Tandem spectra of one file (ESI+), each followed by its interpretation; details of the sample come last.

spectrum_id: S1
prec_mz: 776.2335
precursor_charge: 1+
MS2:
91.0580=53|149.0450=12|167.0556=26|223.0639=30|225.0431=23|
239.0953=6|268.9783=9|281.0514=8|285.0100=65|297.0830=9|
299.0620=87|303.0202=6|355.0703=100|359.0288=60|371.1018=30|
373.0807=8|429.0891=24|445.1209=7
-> Likely siloxane background ion. (p = 0.95). Retention time: 11.2 min.

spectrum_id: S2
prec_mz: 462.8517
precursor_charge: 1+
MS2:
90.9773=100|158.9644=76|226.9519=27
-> Reads as salt cluster ion (C4H8O10Cl2Na6K+). (p = 0.87). Retention time: 11.2 min.

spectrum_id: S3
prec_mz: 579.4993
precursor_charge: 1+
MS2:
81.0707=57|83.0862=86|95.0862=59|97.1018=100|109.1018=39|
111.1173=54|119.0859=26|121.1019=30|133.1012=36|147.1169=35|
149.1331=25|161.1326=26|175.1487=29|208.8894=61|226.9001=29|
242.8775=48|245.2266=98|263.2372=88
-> Ion formula probably C36H67O5+. (p = 0.52). Retention time: 11.2 min.
Candidates for C36H66O5 [M+H]+, with the chance of each: CCCCCCC(O)CC=CCCCCCCCC(=O)OC(CC=CCCCCCCCC(=O)O)CCCCCC: 16% | CCCCCCC(O)CC=CCCCCCCCC(=O)OC(=O)CCCCCCCC=CCC(O)CCCCCC: 7% | CCCCCCC(CC=CCCCCCCCC(=O)O)OC(CC=CCCCCCCCC(=O)O)CCCCCC: 5% | 10-[(Z)-10-hydroxyoctadec-12-enoyl]oxyoctadec-12-enoic acid, CCCCCC=CCC(O)CCCCCCCCC(=O)OC(CC=CCCCCC)CCCCCCCCC(=O)O: 3% | none of these: 69%
Assigned peaks: 81.0707 C6H9+ | 83.0862 C6H11+ | 95.0862 C7H11+ | 97.1018 C7H13+ | 109.1018 C8H13+ | 111.1173 C8H15+ | 119.0859 C9H11+ | 121.1019 C9H13+ | 133.1012 C10H13+ | 147.1169 C11H15+ | 149.1331 C11H17+ | 161.1326 C12H17+ | 175.1487 C13H19+ | 245.2266 C18H29+ | 263.2372 C18H31O+

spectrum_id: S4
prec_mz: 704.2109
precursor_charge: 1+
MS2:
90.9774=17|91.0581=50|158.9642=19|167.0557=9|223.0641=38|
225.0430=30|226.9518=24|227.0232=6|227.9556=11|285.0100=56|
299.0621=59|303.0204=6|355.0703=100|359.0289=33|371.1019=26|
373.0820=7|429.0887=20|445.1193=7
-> Likely siloxane background ion. (p = 0.95). Retention time: 11.2 min.

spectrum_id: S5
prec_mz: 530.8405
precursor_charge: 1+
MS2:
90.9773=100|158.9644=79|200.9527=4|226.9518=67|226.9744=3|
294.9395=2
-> Reads as salt cluster ion (C5H9O12Cl2Na7K+). (p = 0.85). Retention time: 11.3 min.

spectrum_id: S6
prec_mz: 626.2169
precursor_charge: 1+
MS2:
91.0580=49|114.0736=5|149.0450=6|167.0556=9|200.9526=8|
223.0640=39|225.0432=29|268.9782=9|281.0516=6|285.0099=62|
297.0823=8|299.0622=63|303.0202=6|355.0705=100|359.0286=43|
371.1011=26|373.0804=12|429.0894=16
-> Likely siloxane background ion. (p = 0.95). Retention time: 11.3 min.

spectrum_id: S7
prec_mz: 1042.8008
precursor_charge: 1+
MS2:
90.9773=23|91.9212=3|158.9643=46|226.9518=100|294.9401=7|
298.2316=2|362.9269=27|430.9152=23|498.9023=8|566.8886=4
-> Reads as salt cluster ion (C15H11O26F6Na14+). (p = 0.90). Retention time: 11.5 min.

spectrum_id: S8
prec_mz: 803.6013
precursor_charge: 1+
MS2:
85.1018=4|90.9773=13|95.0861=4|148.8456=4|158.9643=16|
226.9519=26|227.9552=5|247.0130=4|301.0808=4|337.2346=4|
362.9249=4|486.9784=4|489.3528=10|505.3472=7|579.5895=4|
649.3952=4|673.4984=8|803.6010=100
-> Low-mass fragments fit 95.0861 C7H11+, 85.1018 C6H13+. Retention time: 11.5 min.

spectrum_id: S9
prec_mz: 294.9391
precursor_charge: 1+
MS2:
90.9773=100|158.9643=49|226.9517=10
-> Likely inorganic or metal-containing ion. (p = 0.80). Retention time: 11.6 min.

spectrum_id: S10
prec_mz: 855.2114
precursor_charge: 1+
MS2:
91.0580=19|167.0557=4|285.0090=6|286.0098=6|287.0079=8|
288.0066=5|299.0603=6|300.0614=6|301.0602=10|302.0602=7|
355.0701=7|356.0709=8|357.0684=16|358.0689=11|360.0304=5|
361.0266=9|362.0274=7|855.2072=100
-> No annotation. Retention time: 11.6 min.

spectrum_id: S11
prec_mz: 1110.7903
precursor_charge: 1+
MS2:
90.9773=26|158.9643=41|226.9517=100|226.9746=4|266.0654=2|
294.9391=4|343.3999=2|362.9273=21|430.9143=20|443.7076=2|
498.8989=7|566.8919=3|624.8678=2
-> Reads as salt cluster ion (C16H12O28F6Na15+). (p = 0.89). Retention time: 11.6 min.

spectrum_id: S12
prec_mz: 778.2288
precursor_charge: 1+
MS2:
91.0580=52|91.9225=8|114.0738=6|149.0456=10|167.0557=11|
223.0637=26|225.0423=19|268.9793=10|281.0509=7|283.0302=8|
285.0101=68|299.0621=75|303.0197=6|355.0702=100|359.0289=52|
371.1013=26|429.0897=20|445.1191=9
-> Likely siloxane background ion. (p = 0.95). Retention time: 11.7 min.

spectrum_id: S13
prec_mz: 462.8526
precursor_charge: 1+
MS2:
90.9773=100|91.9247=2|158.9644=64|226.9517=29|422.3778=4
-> Reads as salt cluster ion (C4H8O10Cl2Na6K+). (p = 0.87). Retention time: 11.8 min.

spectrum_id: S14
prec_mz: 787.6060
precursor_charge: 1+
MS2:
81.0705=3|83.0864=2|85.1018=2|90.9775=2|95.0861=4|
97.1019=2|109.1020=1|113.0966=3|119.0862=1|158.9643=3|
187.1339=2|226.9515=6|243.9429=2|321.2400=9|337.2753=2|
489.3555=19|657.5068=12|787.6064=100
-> Low-mass fragments fit 119.0862 C9H11+, 113.0966 C7H13O+, 109.1020 C8H13+, 97.1019 C7H13+, 95.0861 C7H11+, 85.1018 C6H13+, 83.0864 C6H11+, 81.0705 C6H9+. Retention time: 11.8 min.

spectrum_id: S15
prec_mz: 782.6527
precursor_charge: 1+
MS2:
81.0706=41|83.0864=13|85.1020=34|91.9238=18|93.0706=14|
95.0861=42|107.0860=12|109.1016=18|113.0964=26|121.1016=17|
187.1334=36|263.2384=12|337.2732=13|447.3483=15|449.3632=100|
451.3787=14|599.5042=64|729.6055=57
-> Low-mass fragments fit 121.1016 C9H13+, 113.0964 C7H13O+, 109.1016 C8H13+, 107.0860 C8H11+, 95.0861 C7H11+, 93.0706 C7H9+, 85.1020 C6H13+, 83.0864 C6H11+, 81.0706 C6H9+. Retention time: 11.9 min.

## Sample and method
Acquired on: Q Exactive
This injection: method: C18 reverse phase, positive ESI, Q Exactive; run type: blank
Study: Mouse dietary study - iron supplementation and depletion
Tags: Dietary study, iron, metals
